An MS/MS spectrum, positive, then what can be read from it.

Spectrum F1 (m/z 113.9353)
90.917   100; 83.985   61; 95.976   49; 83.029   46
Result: Reads as inorganic or metal-containing ion. Confidence 0.65. Elutes at 34 s.

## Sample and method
Mass spectrometer: maXis
Run type: blank
Data set: 20200205 FecalKit LCMS Evaluation
Keywords: fecal, swabs
